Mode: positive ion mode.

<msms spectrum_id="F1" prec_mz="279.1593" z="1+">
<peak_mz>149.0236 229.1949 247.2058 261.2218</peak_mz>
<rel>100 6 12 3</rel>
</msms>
C16H23O4+; most likely C16H22O4 as [M+H]+. No structure assigned. Likely class: Benzene and substituted derivatives. This scan alone may not settle the call. Estimated probability 0.84. RT 6.8 min.
Structure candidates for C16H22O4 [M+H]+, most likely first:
- 0.17 Dibutyl phthalate, CCCCOC(=O)c1ccccc1C(=O)OCCCC
- 0.07 Diisobutyl phthalate, CC(C)COC(=O)c1ccccc1C(=O)OCC(C)C
- 0.05 Octyl hydrogen phthalate, CCCCCCCCOC(=O)c1ccccc1C(=O)O
- 0.71 not listed
Peaks:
- 149.0236 C8H5O3+

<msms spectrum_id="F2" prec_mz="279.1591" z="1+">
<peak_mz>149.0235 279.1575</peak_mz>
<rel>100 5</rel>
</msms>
Tentatively Dibutyl phthalate, CCCCOC(=O)c1ccccc1C(=O)OCCCC or a related isomer (C16H22O4, [M+H]+). Likely class: Benzene and substituted derivatives. Estimated probability 0.52. RT 8.6 min.
Structure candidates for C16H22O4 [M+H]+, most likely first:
- 0.52 Dibutyl phthalate, CCCCOC(=O)c1ccccc1C(=O)OCCCC
- 0.06 Diisobutyl phthalate, CC(C)COC(=O)c1ccccc1C(=O)OCC(C)C
- 0.04 Octyl hydrogen phthalate, CCCCCCCCOC(=O)c1ccccc1C(=O)O
- 0.38 not listed
Peaks:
- 149.0235 C8H5O3+
- 279.1575 precursor

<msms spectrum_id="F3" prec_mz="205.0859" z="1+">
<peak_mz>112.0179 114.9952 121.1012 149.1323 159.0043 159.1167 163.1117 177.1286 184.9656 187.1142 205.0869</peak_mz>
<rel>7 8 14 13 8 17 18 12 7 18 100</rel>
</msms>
Ion formula probably C12H13O3+. This scan alone may not settle the call. RT 7.6 min.

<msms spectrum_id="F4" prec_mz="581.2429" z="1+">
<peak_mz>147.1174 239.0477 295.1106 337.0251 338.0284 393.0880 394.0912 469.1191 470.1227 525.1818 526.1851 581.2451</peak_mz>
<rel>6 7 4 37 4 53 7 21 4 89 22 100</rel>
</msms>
Losses from the precursor: C4H8 to 525.1818. By mass alone: 147.1174 C11H15+. Formula: undetermined. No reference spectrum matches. RT 7.8 min.

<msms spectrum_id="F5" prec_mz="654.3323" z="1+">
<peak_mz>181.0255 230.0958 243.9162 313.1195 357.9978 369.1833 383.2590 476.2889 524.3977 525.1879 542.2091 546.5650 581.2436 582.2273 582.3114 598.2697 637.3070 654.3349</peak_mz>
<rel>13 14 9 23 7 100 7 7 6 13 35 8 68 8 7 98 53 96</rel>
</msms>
Ion formula probably C33H54NO8P2+. This scan alone may not settle the call. Estimated probability 0.73. RT 8.1 min.
Peaks:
- 181.0255 C5H10O5P+
- 230.0958 C17H12N+
- 313.1195 C15H22O5P+
- 369.1833 C19H30O5P+
- 383.2590 C25H35O3+
- 542.2091 C25H38NO8P2+
- 581.2436 C29H43O8P2+ (loss of C4H11N)
- 582.3114 C30H50NO6P2+ (loss of C3H4O2)
- 598.2697 C29H46NO8P2+ (loss of C4H8)
- 637.3070 C33H51O8P2+ (loss of NH3)
- 654.3349 precursor

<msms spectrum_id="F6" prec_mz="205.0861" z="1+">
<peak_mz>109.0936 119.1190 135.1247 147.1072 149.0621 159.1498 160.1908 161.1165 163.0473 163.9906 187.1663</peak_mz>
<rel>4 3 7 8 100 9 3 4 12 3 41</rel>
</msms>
Ion formula probably C12H13O3+. This scan alone may not settle the call. Some main peaks are unassigned, so the spectrum may be mixed. RT 8.6 min.

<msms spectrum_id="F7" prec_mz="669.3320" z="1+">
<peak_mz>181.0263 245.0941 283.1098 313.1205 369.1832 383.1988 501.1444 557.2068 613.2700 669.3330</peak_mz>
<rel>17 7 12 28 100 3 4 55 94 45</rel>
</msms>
Losses from the precursor: C4H8 to 613.2700. Tentative formulas, best first: C34H55O9P2+ 0.23. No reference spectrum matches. RT 8.2 min.

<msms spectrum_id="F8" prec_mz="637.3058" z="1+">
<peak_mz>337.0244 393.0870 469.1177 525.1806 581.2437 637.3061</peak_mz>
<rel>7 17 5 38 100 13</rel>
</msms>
Losses from the precursor: C4H8 to 581.2437. Tentative formulas, best first: C27H50NaO15+ 0.26. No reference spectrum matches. RT 8.2 min.

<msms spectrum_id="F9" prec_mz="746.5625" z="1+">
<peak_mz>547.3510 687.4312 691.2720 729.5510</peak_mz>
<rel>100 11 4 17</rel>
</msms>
Ion formula probably C37H80NO13+. This scan alone may not settle the call. RT 7.2 min.

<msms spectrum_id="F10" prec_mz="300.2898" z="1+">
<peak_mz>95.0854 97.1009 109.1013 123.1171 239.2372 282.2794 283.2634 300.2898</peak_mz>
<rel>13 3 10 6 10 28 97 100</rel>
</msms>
Likely Palmitoylethanolamide, CCCCCCCCCCCCCCCC(=O)NCCO or a close isomer (C18H37NO2, [M+H]+). Likely class: Organonitrogen compounds. Estimated probability 0.75. RT 8.9 min.
Structure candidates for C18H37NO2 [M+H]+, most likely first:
- 0.75 Palmitoylethanolamide, CCCCCCCCCCCCCCCC(=O)NCCO
- 0.04 2-aminoethyl hexadecanoate, CCCCCCCCCCCCCCCC(=O)OCCN
- 0.21 not listed
Peaks:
- 95.0854 C7H11+
- 109.1013 C8H13+
- 123.1171 C9H15+
- 239.2372 C16H31O+ (loss of C2H7NO)
- 282.2794 C18H36NO+ (loss of H2O)
- 283.2634 C18H35O2+ (loss of NH3)
- 300.2898 precursor

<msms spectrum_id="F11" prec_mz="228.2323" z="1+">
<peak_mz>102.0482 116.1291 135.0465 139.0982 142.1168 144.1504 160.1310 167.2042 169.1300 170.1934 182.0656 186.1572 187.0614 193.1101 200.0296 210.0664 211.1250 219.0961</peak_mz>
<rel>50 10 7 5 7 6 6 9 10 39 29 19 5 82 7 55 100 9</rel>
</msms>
Ion formula probably C14H30NO+. This scan alone may not settle the call. RT 8.9 min.

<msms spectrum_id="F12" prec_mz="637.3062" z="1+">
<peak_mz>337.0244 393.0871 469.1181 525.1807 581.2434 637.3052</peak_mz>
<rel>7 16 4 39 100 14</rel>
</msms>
Losses from the precursor: C4H8 to 581.2434. Tentative formulas, best first: C29H49O15+ 0.81. Top candidate: [M+H]+ of C29H48O15. If C29H49O15+: peaks explained: 581.2434 C25H41O15+, 525.1807 C21H33O15+, 469.1181 C17H25O15+, 393.0871 C11H21O15+, 337.0244 C7H13O15+. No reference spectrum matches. RT 8.6 min.

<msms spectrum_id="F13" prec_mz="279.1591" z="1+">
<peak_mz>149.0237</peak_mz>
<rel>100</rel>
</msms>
C16H23O4+; most likely C16H22O4 as [M+H]+. No structure assigned. Likely class: Benzene and substituted derivatives. Estimated probability 0.79. RT 8.8 min.
Structure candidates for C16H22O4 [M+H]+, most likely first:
- 0.30 Dibutyl phthalate, CCCCOC(=O)c1ccccc1C(=O)OCCCC
- 0.07 Diisobutyl phthalate, CC(C)COC(=O)c1ccccc1C(=O)OCC(C)C
- 0.06 Octyl hydrogen phthalate, CCCCCCCCOC(=O)c1ccccc1C(=O)O
- 0.57 not listed
Peaks:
- 149.0237 C8H5O3+

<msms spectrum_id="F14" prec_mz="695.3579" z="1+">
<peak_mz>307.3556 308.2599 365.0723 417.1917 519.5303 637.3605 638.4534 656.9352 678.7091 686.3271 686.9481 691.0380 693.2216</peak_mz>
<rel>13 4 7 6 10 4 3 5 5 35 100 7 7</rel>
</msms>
Ion formula probably C35H57N2O8P2+. Another ion of the same compound would help confirm this. Some main peaks are unassigned, so the spectrum may be mixed. RT 7.9 min.

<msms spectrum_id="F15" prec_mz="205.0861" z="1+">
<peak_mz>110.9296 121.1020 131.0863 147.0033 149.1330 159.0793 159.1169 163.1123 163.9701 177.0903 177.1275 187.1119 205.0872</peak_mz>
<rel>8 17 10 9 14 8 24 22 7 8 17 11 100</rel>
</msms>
Ion formula probably C12H13O3+. This scan alone may not settle the call. RT 8.6 min.

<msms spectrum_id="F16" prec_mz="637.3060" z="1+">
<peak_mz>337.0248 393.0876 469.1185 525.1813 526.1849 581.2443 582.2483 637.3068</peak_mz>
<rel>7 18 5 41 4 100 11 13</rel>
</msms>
Ion formula probably C33H51O8P2+. Estimated probability 0.58. RT 7.7 min.
Structure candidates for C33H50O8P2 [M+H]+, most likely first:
- 0.47 CC(C)(C)c1ccc(OP2(=O)OCC3(CO2)COP(=O)(Oc2ccc(C(C)(C)C)cc2C(C)(C)C)OC3)c(C(C)(C)C)c1
- 0.53 not listed
Peaks:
- 337.0248 C11H15O8P2+
- 393.0876 C15H23O8P2+
- 469.1185 C21H27O8P2+
- 525.1813 C25H35O8P2+
- 581.2443 C29H43O8P2+ (loss of C4H8)
- 637.3068 precursor

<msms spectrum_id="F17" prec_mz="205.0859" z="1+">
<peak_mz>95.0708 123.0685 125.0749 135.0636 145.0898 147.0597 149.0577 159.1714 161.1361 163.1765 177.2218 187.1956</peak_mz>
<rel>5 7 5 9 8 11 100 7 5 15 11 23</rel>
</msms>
Ion formula probably C12H13O3+. This scan alone may not settle the call. Some main peaks are unassigned, so the spectrum may be mixed. RT 7.3 min.

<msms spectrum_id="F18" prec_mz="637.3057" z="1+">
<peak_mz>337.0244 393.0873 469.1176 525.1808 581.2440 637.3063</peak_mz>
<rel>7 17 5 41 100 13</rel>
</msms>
Ion formula probably C33H51O8P2+. Another ion of the same compound would help confirm this. Estimated probability 0.67. RT 8.0 min.
Peaks:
- 337.0244 C11H15O8P2+
- 393.0873 C15H23O8P2+
- 469.1176 C21H27O8P2+
- 525.1808 C25H35O8P2+
- 581.2440 C29H43O8P2+ (loss of C4H8)
- 637.3063 precursor

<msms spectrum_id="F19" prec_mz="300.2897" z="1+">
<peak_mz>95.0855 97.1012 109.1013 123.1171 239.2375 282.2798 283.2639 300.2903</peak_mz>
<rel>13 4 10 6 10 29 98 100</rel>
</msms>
Likely Palmitoylethanolamide, CCCCCCCCCCCCCCCC(=O)NCCO or a close isomer (C18H37NO2, [M+H]+). Likely class: Organonitrogen compounds. Estimated probability 0.75. RT 8.8 min.
Structure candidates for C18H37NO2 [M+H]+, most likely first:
- 0.75 Palmitoylethanolamide, CCCCCCCCCCCCCCCC(=O)NCCO
- 0.04 2-aminoethyl hexadecanoate, CCCCCCCCCCCCCCCC(=O)OCCN
- 0.21 not listed
Peaks:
- 95.0855 C7H11+
- 109.1013 C8H13+
- 123.1171 C9H15+
- 239.2375 C16H31O+ (loss of C2H7NO)
- 282.2798 C18H36NO+ (loss of H2O)
- 283.2639 C18H35O2+ (loss of NH3)
- 300.2903 precursor

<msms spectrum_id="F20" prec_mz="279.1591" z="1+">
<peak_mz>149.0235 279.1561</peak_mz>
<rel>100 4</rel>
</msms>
Tentatively Dibutyl phthalate, CCCCOC(=O)c1ccccc1C(=O)OCCCC or a related isomer (C16H22O4, [M+H]+). Likely class: Benzene and substituted derivatives. Estimated probability 0.52. RT 8.3 min.
Structure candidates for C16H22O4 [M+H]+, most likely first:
- 0.36 Dibutyl phthalate, CCCCOC(=O)c1ccccc1C(=O)OCCCC
- 0.07 Diisobutyl phthalate, CC(C)COC(=O)c1ccccc1C(=O)OCC(C)C
- 0.06 Octyl hydrogen phthalate, CCCCCCCCOC(=O)c1ccccc1C(=O)O
- 0.51 not listed
Peaks:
- 149.0235 C8H5O3+

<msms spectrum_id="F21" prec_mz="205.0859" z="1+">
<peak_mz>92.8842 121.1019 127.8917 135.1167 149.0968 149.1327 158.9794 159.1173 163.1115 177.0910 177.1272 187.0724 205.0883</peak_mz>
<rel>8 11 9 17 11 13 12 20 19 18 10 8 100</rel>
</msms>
Ion formula probably C12H13O3+. This scan alone may not settle the call. RT 7.2 min.

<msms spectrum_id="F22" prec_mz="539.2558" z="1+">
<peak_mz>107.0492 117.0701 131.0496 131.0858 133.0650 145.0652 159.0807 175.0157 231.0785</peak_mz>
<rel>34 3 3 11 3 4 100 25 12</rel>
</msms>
Tentative formulas, best first: C31H40O6P+ 0.56. Top candidate: [M+H]+ of C31H39O6P. If C31H40O6P+: fragments: 231.0785 C10H16O4P+, 175.0157 C6H8O4P+, 159.0807 C11H11O+, 131.0858 C10H11+, 107.0492 C7H7O+. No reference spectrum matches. RT 8.8 min.

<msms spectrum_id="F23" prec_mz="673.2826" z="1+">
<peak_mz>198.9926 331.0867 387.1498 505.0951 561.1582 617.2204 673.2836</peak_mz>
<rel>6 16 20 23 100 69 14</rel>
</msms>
Losses from the precursor: C4H8 to 617.2204. Tentative formulas, best first: C33H46NaO13+ 0.54. Top candidate: [M+Na]+ of C33H46O13. If C33H46NaO13+: main product ions: 617.2204 C29H38NaO13+, 561.1582 C25H30NaO13+, 505.0951 C21H22NaO13+, 387.1498 C14H27O12+, 331.0867 C10H19O12+. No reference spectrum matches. RT 6.7 min.

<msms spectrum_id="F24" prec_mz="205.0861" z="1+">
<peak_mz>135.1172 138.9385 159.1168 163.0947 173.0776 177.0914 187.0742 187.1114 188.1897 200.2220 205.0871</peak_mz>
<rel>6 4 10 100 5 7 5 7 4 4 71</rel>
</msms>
Ion formula probably C12H13O3+. This scan alone may not settle the call. RT 8.4 min.

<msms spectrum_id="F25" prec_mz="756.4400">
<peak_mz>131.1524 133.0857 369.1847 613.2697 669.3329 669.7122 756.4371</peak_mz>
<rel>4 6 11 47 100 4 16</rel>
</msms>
By mass alone: 133.0857 C6H13O3+. Tentative formulas, best first: C35H66NO16+ 0.16. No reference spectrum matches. RT 8.1 min.

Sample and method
Sample origin: Homo sapiens
MS platform: LTQ Velos ETD
Study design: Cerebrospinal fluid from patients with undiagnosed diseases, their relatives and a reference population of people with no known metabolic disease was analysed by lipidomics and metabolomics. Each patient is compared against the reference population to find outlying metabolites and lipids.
Method: LC-MS/MS lipidomics, positive mode
Material: cerebrospinal fluid
Clinical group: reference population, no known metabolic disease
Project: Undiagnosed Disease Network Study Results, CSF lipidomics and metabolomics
